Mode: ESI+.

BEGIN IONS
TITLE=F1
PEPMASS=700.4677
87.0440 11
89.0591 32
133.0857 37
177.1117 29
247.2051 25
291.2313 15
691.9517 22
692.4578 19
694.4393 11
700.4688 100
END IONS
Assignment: Small ions: 89.0591 C4H9O2+, 87.0440 C4H7O2+. Often a marker: 89.0591 (polyethylene glycol unit); isomers are possible. No formula scored well. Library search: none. Observed at 6.2 min.

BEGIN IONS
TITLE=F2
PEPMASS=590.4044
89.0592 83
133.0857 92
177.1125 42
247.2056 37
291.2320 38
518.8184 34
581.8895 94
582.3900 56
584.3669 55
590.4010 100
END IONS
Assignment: Small ions: 89.0592 C4H9O2+. Often a marker: 89.0592 (polyethylene glycol unit); isomers are possible. No formula scored well. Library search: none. Observed at 6.2 min.

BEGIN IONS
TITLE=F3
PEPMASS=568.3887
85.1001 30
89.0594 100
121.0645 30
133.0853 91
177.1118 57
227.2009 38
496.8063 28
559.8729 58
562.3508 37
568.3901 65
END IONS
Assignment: Small ions: 89.0594 C4H9O2+, 85.1001 C6H13+. Often a marker: 89.0594 (polyethylene glycol unit); isomers are possible. No formula scored well. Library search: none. Observed at 6.2 min.

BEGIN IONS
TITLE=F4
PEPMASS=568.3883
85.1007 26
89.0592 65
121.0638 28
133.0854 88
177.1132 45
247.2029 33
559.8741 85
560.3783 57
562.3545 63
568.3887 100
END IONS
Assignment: Small ions: 89.0592 C4H9O2+, 85.1007 C6H13+. Often a marker: 89.0592 (polyethylene glycol unit); isomers are possible. No formula scored well. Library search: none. Observed at 6.2 min.

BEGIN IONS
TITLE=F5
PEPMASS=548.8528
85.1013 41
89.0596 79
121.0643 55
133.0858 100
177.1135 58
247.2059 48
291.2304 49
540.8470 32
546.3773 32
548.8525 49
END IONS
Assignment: Small ions: 89.0596 C4H9O2+, 85.1013 C6H13+. Often a marker: 89.0596 (polyethylene glycol unit); isomers are possible. No formula scored well. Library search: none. Observed at 6.2 min.

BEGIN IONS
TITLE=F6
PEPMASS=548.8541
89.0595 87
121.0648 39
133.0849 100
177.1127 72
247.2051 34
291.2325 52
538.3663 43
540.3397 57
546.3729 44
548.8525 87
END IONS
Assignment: Small ions: 121.0648 C8H9O+, 89.0595 C4H9O2+. Often a marker: 89.0595 (polyethylene glycol unit); isomers are possible. No formula scored well. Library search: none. Observed at 6.3 min.

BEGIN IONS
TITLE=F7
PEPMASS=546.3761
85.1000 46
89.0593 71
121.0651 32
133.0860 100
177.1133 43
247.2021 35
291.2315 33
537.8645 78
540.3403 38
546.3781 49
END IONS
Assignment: Small ions: 133.0860 C6H13O3+, 121.0651 C8H9O+, 89.0593 C4H9O2+, 85.1000 C6H13+. Often a marker: 133.0860 (polyethylene glycol unit), 89.0593 (polyethylene glycol unit); isomers are possible. No formula scored well. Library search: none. Observed at 6.3 min.

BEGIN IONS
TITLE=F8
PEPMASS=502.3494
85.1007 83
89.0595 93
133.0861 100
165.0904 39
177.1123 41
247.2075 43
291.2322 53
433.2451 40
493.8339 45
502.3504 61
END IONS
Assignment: Small ions: 133.0861 C6H13O3+, 89.0595 C4H9O2+, 85.1007 C6H13+. Often a marker: 133.0861 (polyethylene glycol unit), 89.0595 (polyethylene glycol unit); isomers are possible. No formula scored well. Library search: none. Observed at 6.3 min.

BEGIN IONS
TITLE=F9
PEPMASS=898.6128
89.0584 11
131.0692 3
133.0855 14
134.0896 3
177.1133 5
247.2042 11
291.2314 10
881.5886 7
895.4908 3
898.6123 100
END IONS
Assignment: Best ion formula, uncertain: C45H88NO16+. This scan alone may not settle the call. Observed at 6.3 min.
Peak formulas, by exact mass: 131.0692 C6H11O3+; 133.0855 C6H13O3+; 177.1133 C11H15NO+•; 247.2042 C17H27O+; 291.2314 C19H31O2+; 898.6123 precursor

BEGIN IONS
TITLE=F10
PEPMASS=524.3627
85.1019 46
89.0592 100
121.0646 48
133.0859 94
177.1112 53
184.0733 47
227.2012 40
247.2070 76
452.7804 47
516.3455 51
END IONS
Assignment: Small ions: 133.0859 C6H13O3+, 89.0592 C4H9O2+, 85.1019 C6H13+. Often a marker: 133.0859 (polyethylene glycol unit), 89.0592 (polyethylene glycol unit); isomers are possible. No formula scored well. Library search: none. Observed at 6.3 min.

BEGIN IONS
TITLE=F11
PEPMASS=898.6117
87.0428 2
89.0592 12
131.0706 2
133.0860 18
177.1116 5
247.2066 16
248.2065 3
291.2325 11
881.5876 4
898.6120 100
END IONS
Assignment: [M+NH4]+ of C45H84O16; a weak lead is CCCCCCCCCc1ccc(OCCOCCOCCOCCOCCOCCOCCOCCOCCOCCOCCOCCOCCOCCOCCO)cc1 or something close to it. Observed at 6.3 min.
Peak formulas, by exact mass: 89.0592 C4H9O2+; 131.0706 C6H11O3+; 133.0860 C6H13O3+; 177.1116 C8H17O4+; 247.2066 C17H27O+; 291.2325 C19H31O2+; 898.6120 precursor
Structure candidates for C45H84O16 [M+NH4]+, most likely first: CCCCCCCCCc1ccc(OCCOCCOCCOCCOCCOCCOCCOCCOCCOCCOCCOCCOCCOCCOCCO)cc1, p=19%; CCCCCCC(C)(C)c1ccc(OCCOCCOCCOCCOCCOCCOCCOCCOCCOCCOCCOCCOCCOCCOCCO)cc1, p=11%; other, p=70%

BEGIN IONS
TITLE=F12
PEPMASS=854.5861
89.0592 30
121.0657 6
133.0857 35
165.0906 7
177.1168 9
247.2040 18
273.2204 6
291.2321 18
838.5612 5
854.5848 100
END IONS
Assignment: [M+NH4]+ of C43H80O15; a weak lead is CCCCCCCCCc1ccc(OCCOCCOCCOCCOCCOCCOCCOCCOCCOCCOCCOCCOCCOCCO)cc1 or something close to it. Observed at 6.3 min.
Peak formulas, by exact mass: 89.0592 C4H9O2+; 133.0857 C6H13O3+; 165.0906 C10H13O2+; 247.2040 C17H27O+; 273.2204 C19H29O+; 291.2321 C19H31O2+; 854.5848 precursor
Structure candidates for C43H80O15 [M+NH4]+, most likely first: CCCCCCCCCc1ccc(OCCOCCOCCOCCOCCOCCOCCOCCOCCOCCOCCOCCOCCOCCO)cc1, p=41%; CCCCCCC(C)(C)c1ccc(OCCOCCOCCOCCOCCOCCOCCOCCOCCOCCOCCOCCOCCOCCO)cc1, p=19%; other, p=40%

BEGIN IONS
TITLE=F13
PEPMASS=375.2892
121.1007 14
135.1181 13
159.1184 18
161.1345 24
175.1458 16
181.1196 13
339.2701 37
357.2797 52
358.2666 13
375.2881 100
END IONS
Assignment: Ion formula C24H39O3+; adduct and structure open. Observed at 6.3 min.

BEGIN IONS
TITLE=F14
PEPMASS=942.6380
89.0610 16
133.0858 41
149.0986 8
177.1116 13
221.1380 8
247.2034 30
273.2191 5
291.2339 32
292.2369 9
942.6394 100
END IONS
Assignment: No formula scored well. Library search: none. Observed at 6.3 min.

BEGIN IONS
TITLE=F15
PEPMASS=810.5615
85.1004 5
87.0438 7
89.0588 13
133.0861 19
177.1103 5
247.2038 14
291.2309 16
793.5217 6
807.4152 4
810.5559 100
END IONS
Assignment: [M+NH4]+ of C41H76O14; best candidate, uncertain: CCCCCCCCCc1ccc(OCCOCCOCCOCCOCCOCCOCCOCCOCCOCCOCCOCCOCCO)cc1. This scan alone may not settle the call. Observed at 6.3 min.
Peak formulas, by exact mass: 85.1004 C6H13+; 87.0438 C4H7O2+; 89.0588 C4H9O2+; 133.0861 C6H13O3+; 247.2038 C17H27O+; 291.2309 C19H31O2+; 810.5559 precursor
Structure candidates for C41H76O14 [M+NH4]+, most likely first: CCCCCCCCCc1ccc(OCCOCCOCCOCCOCCOCCOCCOCCOCCOCCOCCOCCOCCO)cc1, p=58%; other, p=42%

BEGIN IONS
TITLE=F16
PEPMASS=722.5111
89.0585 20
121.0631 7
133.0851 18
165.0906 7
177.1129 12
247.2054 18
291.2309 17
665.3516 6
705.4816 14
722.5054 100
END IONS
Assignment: [M+NH4]+ of C37H68O12; best candidate, uncertain: CCCCCCCCCc1ccc(OCCOCCOCCOCCOCCOCCOCCOCCOCCOCCOCCO)cc1. Observed at 6.3 min.
Peak formulas, by exact mass: 89.0585 C4H9O2+; 133.0851 C6H13O3+; 165.0906 C10H13O2+; 177.1129 C8H17O4+; 247.2054 C17H27O+; 291.2309 C19H31O2+; 722.5054 precursor
Structure candidates for C37H68O12 [M+NH4]+, most likely first: CCCCCCCCCc1ccc(OCCOCCOCCOCCOCCOCCOCCOCCOCCOCCOCCO)cc1, p=65%; other, p=35%

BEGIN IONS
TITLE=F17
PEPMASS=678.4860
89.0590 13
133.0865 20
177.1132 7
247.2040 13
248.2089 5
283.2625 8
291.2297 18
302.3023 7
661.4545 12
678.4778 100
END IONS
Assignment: Small ions: 133.0865 C6H13O3+, 89.0590 C4H9O2+. Often a marker: 133.0865 (polyethylene glycol unit), 89.0590 (polyethylene glycol unit); isomers are possible. No formula scored well. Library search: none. Observed at 6.4 min.

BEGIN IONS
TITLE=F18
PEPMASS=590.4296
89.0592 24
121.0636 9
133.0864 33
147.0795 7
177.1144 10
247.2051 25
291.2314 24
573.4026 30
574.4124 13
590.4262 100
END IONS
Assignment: Best ion formula, uncertain: C31H60NO9+. Observed at 6.4 min.
Peak formulas, by exact mass: 121.0636 C8H9O+; 147.0795 C10H11O+; 247.2051 C17H27O+; 291.2314 C19H31O2+; 590.4262 precursor

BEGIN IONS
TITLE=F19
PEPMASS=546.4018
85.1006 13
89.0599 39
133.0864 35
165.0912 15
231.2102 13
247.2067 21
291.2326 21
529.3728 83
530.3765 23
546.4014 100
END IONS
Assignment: [M+NH4]+ of C29H52O8; a weak lead is CCCCCCCCCc1ccc(OCCOCCOCCOCCOCCOCCOCCO)cc1 or something close to it. Observed at 6.4 min.
Peak formulas, by exact mass: 85.1006 C6H13+; 165.0912 C10H13O2+; 231.2102 C17H27+; 247.2067 C17H27O+; 291.2326 C19H31O2+; 529.3728 C29H53O8+ loss of NH3; 546.4014 precursor
Structure candidates for C29H52O8 [M+NH4]+, most likely first: CCCCCCC(C)(C)c1ccc(OCCOCCOCCOCCOCCOCCOCCO)cc1, p=21%; CCCCCCCCCc1ccc(OCCOCCOCCOCCOCCOCCOCCO)cc1, p=12%; other, p=67%

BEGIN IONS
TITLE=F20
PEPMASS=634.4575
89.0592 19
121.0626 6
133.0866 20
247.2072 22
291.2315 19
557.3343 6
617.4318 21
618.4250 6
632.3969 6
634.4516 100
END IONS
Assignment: Ion formula C33H64NO10+; adduct and structure open. Observed at 6.4 min.

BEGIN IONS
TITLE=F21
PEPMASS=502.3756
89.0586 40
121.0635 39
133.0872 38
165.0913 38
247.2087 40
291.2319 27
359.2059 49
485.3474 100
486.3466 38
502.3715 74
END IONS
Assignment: Ion C27H52NO7+, likely [M+NH4]+ of C27H48O7; structure open. Observed at 6.4 min.
Peak formulas, by exact mass: 121.0635 C8H9O+; 165.0913 C10H13O2+; 359.2059 C18H31O7+; 485.3474 C27H49O7+ loss of NH3; 502.3715 precursor
Structure candidates for C27H48O7 [M+NH4]+, most likely first: CCCCCCC(C)(C)c1ccc(OCCOCCOCCOCCOCCOCCO)cc1, p=50%; other, p=50%

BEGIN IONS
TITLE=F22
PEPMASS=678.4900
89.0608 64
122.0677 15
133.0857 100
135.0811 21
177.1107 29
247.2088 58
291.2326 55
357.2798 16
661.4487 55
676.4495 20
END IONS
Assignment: Small ions: 135.0811 C9H11O+. No formula scored well. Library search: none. Observed at 6.4 min.

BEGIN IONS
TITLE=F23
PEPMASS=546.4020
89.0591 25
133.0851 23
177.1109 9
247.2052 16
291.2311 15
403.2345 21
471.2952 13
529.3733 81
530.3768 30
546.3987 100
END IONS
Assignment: [M+NH4]+ of C29H52O8; a weak lead is CCCCCCCCCc1ccc(OCCOCCOCCOCCOCCOCCOCCO)cc1 or something close to it. Observed at 6.4 min.
Peak formulas, by exact mass: 247.2052 C17H27O+; 291.2311 C19H31O2+; 529.3733 C29H53O8+ loss of NH3; 546.3987 precursor
Structure candidates for C29H52O8 [M+NH4]+, most likely first: CCCCCCC(C)(C)c1ccc(OCCOCCOCCOCCOCCOCCOCCO)cc1, p=21%; CCCCCCCCCc1ccc(OCCOCCOCCOCCOCCOCCOCCO)cc1, p=12%; other, p=67%

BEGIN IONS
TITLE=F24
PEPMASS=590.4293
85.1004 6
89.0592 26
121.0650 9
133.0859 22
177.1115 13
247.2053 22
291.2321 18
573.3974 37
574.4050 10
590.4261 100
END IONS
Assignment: [M+NH4]+ of C31H56O9; a weak lead is CCCCCCCCCc1ccc(OCCOCCOCCOCCOCCOCCOCCOCCO)cc1 or something close to it. Observed at 6.4 min.
Peak formulas, by exact mass: 85.1004 C6H13+; 121.0650 C8H9O+; 247.2053 C17H27O+; 291.2321 C19H31O2+; 573.3974 C31H57O9+ loss of NH3; 590.4261 precursor
Structure candidates for C31H56O9 [M+NH4]+, most likely first: CCCCCCC(C)(C)c1ccc(OCCOCCOCCOCCOCCOCCOCCOCCO)cc1, p=19%; CCCCCCCCCc1ccc(OCCOCCOCCOCCOCCOCCOCCOCCO)cc1, p=18%; other, p=63%

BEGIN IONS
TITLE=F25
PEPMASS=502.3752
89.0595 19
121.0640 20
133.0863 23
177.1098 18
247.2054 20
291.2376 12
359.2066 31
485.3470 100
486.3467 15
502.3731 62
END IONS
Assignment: Ion C27H52NO7+, likely [M+NH4]+ of C27H48O7; structure open. Observed at 6.4 min.
Peak formulas, by exact mass: 121.0640 C8H9O+; 247.2054 C17H27O+; 359.2066 C18H31O7+; 485.3470 C27H49O7+ loss of NH3; 502.3731 precursor
Structure candidates for C27H48O7 [M+NH4]+, most likely first: CCCCCCC(C)(C)c1ccc(OCCOCCOCCOCCOCCOCCO)cc1, p=50%; other, p=50%

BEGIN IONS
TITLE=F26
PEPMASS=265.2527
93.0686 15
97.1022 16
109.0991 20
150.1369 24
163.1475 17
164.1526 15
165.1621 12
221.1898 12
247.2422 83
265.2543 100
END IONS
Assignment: Mass differences fit H2O to 247.2422. Candidate ion formulas, none certain: C18H33O+, score 0.87. Under C18H33O+: fragment formulas: 247.2422 C18H31+, 221.1898 C15H25O+, 163.1475 C12H19+. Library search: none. Observed at 6.4 min.

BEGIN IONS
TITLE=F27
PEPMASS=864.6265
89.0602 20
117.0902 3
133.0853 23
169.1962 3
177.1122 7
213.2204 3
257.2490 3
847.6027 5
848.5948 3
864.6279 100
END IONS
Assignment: Ion C42H90NO16+, likely [M+NH4]+ of C42H86O16; structure open. Observed at 6.4 min.
Peak formulas, by exact mass: 89.0602 C4H9O2+; 117.0902 C6H13O2+; 133.0853 C6H13O3+; 177.1122 C8H17O4+; 213.2204 C14H29O+; 847.6027 C42H87O16+ loss of NH3; 848.5948 C41H86NO16+ loss of CH4; 864.6279 precursor
Structure candidates for C42H86O16 [M+NH4]+, most likely first: CCCCCCCCCCCCOCCOCCOCCOCCOCCOCCOCCOCCOCCOCCOCCOCCOCCOCCOCCO, p=30%; other, p=70%

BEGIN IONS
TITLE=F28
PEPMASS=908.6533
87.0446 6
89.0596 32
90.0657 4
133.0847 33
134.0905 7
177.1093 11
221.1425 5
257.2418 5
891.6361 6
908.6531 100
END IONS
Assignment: Ion C44H94NO17+, likely [M+NH4]+ of C44H90O17; structure open. Observed at 6.5 min.
Peak formulas, by exact mass: 87.0446 C4H7O2+; 89.0596 C4H9O2+; 133.0847 C6H13O3+; 908.6531 precursor
Structure candidates for C44H90O17 [M+NH4]+, most likely first: CCCCCCCCCCCCOCCOCCOCCOCCOCCOCCOCCOCCOCCOCCOCCOCCOCCOCCOCCOCCO, p=44%; other, p=56%

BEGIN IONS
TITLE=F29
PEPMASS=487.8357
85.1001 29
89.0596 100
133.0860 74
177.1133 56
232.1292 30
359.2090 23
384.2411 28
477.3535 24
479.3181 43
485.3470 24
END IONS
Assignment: Small ions: 133.0860 C6H13O3+, 89.0596 C4H9O2+, 85.1001 C6H13+. Often a marker: 133.0860 (polyethylene glycol unit), 89.0596 (polyethylene glycol unit); isomers are possible. No formula scored well. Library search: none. Observed at 6.5 min.

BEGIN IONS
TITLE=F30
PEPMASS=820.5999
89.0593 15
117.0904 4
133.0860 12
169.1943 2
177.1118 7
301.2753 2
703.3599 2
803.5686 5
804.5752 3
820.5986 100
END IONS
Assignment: Ion C40H86NO15+, likely [M+NH4]+ of C40H82O15; structure open. Observed at 6.5 min.
Peak formulas, by exact mass: 89.0593 C4H9O2+; 117.0904 C6H13O2+; 133.0860 C6H13O3+; 169.1943 C12H25+; 177.1118 C8H17O4+; 301.2753 C21H35N+•; 803.5686 C40H83O15+ loss of NH3; 820.5986 precursor
Structure candidates for C40H82O15 [M+NH4]+, most likely first: CCCCCCCCCCCCOCCOCCOCCOCCOCCOCCOCCOCCOCCOCCOCCOCCOCCOCCO, p=44%; other, p=56%

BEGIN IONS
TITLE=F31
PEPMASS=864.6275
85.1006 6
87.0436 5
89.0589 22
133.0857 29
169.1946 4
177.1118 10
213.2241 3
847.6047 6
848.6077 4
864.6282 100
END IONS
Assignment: Ion C42H90NO16+, likely [M+NH4]+ of C42H86O16; structure open. Observed at 6.5 min.
Peak formulas, by exact mass: 85.1006 C6H13+; 87.0436 C4H7O2+; 89.0589 C4H9O2+; 133.0857 C6H13O3+; 169.1946 C12H25+; 177.1118 C8H17O4+; 864.6282 precursor
Structure candidates for C42H86O16 [M+NH4]+, most likely first: CCCCCCCCCCCCOCCOCCOCCOCCOCCOCCOCCOCCOCCOCCOCCOCCOCCOCCOCCO, p=30%; other, p=70%

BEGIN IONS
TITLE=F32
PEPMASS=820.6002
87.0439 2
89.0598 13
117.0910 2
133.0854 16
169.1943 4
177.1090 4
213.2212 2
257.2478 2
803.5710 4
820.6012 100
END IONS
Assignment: Ion C40H86NO15+, likely [M+NH4]+ of C40H82O15; structure open. Observed at 6.5 min.
Peak formulas, by exact mass: 87.0439 C4H7O2+; 89.0598 C4H9O2+; 117.0910 C6H13O2+; 133.0854 C6H13O3+; 169.1943 C12H25+; 213.2212 C14H29O+; 257.2478 C16H33O2+; 803.5710 C40H83O15+ loss of NH3; 820.6012 precursor
Structure candidates for C40H82O15 [M+NH4]+, most likely first: CCCCCCCCCCCCOCCOCCOCCOCCOCCOCCOCCOCCOCCOCCOCCOCCOCCOCCO, p=44%; other, p=56%

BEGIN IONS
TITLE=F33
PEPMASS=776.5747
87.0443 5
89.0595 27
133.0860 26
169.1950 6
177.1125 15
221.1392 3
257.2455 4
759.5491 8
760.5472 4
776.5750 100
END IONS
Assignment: [M+NH4]+ of C38H78O14; a weak lead is CCCCCCCCCCCCOCCOCCOCCOCCOCCOCCOCCOCCOCCOCCOCCOCCOCCO or something close to it. Observed at 6.5 min.
Peak formulas, by exact mass: 87.0443 C4H7O2+; 89.0595 C4H9O2+; 133.0860 C6H13O3+; 169.1950 C12H25+; 177.1125 C8H17O4+; 221.1392 C10H21O5+; 257.2455 C16H33O2+; 759.5491 C38H79O14+ loss of NH3; 776.5750 precursor
Structure candidates for C38H78O14 [M+NH4]+, most likely first: CCCCCCCCCCCCOCCOCCOCCOCCOCCOCCOCCOCCOCCOCCOCCOCCOCCO, p=37%; other, p=63%

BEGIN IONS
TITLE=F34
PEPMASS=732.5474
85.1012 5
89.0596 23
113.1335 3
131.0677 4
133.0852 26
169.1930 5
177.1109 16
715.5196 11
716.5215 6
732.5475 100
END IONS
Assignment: [M+NH4]+ of C36H74O13; a weak lead is CCCCCCCCCCCCOCCOCCOCCOCCOCCOCCOCCOCCOCCOCCOCCOCCO or something close to it. Observed at 6.5 min.
Peak formulas, by exact mass: 85.1012 C6H13+; 89.0596 C4H9O2+; 133.0852 C6H13O3+; 177.1109 C8H17O4+; 715.5196 C36H75O13+ loss of NH3; 732.5475 precursor
Structure candidates for C36H74O13 [M+NH4]+, most likely first: CCCCCCCCCCCCOCCOCCOCCOCCOCCOCCOCCOCCOCCOCCOCCOCCO, p=42%; other, p=58%

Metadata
Species: Homo sapiens
MS platform: maXis
Study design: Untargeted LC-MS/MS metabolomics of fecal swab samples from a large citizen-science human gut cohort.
Material: feces
Extract: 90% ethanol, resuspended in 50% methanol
Project: AmericanGut3K dataset
